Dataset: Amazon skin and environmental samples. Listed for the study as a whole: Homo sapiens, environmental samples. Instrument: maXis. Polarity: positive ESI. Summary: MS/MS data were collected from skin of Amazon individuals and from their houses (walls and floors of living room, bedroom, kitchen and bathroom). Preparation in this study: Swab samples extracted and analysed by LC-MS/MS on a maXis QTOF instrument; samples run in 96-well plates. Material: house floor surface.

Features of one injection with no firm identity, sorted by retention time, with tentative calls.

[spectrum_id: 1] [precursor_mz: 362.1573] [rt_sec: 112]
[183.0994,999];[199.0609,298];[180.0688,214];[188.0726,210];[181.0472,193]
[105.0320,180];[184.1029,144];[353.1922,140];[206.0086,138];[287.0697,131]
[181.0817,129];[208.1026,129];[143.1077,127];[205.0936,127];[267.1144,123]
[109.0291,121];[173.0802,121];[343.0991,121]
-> Small ions: 143.1077 C8H15O2+, 109.0291 C6H5O2+. No confident formula. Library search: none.

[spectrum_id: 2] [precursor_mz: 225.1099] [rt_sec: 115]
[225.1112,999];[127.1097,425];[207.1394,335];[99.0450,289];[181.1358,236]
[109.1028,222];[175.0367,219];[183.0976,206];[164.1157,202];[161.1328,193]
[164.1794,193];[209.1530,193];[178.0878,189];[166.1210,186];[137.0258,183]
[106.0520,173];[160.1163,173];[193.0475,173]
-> Tentative composition C10H18NaO4+. A better scan would help confirm this. Some main peaks are unassigned, so the spectrum may be mixed.

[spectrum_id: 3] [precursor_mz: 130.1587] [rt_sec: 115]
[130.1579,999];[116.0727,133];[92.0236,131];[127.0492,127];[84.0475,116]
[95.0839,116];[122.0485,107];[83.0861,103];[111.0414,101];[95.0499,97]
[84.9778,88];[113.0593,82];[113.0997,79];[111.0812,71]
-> Tentative composition C8H20N+. A better scan would help confirm this.

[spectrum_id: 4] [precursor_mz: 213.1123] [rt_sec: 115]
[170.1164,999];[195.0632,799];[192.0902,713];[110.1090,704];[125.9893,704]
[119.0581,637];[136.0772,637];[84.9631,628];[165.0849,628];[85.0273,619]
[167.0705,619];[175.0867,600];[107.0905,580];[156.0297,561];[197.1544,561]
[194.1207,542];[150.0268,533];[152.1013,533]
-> Tentative composition C11H17O4+. A better scan would help confirm this. Some main peaks are unassigned, so the spectrum may be mixed.

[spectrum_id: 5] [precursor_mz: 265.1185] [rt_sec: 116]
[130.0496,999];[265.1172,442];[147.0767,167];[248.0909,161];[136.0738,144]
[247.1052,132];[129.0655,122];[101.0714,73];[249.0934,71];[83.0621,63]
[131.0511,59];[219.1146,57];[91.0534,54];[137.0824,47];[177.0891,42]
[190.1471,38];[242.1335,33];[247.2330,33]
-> Tentatively Phenylacetylglutamine, NC(=O)CCC(NC(=O)Cc1ccccc1)C(=O)O (C13H16N2O4, [M+H]+). Class: Carboxylic acids and derivatives. Confidence 0.61.
Candidates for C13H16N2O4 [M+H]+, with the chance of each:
Phenylacetylglutamine, NC(=O)CCC(NC(=O)Cc1ccccc1)C(=O)O (61%)
none of these (39%)
Peak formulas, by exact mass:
265.1172: precursor
248.0909: C13H14NO4+ loss of NH3
147.0767: C5H11N2O3+
130.0496: C5H8NO3+
129.0655: C5H9N2O2+
101.0714: C4H9N2O+
91.0534: C7H7+

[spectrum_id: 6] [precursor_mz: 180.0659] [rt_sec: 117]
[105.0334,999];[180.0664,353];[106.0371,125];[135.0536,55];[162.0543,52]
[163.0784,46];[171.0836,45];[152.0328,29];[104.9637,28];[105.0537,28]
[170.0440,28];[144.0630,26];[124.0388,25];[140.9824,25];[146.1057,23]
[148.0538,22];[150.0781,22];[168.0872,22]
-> Ion formula C9H10NO3+; adduct and structure open. A better scan would help confirm this. Confidence 0.98.
Peak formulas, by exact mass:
180.0664: precursor
162.0543: C9H8NO2+ loss of H2O
105.0334: C7H5O+ loss of C2H5NO2

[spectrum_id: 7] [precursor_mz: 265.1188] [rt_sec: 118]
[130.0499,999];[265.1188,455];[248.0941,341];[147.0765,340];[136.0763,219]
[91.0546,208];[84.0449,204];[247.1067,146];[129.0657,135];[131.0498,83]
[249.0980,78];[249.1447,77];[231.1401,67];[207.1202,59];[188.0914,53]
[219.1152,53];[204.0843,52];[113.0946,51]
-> Tentatively Phenylacetylglutamine, NC(=O)CCC(NC(=O)Cc1ccccc1)C(=O)O (C13H16N2O4, [M+H]+). Class: Carboxylic acids and derivatives. Confidence 0.60.
Candidates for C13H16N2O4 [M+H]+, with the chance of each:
Phenylacetylglutamine, NC(=O)CCC(NC(=O)Cc1ccccc1)C(=O)O (60%)
none of these (40%)
Peak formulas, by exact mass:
265.1188: precursor
247.1067: C13H15N2O3+ loss of H2O
188.0914: C8H14NO4+ loss of C5H3N
147.0765: C5H11N2O3+
136.0763: C8H10NO+
131.0498: C9H7O+
130.0499: C5H8NO3+
129.0657: C5H9N2O2+
91.0546: C7H7+
84.0449: C4H6NO+

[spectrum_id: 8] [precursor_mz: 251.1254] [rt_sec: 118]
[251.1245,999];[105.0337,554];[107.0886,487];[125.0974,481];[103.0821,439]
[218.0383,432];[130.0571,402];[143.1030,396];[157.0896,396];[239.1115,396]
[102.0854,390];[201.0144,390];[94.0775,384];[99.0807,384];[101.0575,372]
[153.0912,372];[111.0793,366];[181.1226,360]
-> Tentative composition C12H20NaO4+. A better scan would help confirm this. Some main peaks are unassigned, so the spectrum may be mixed.
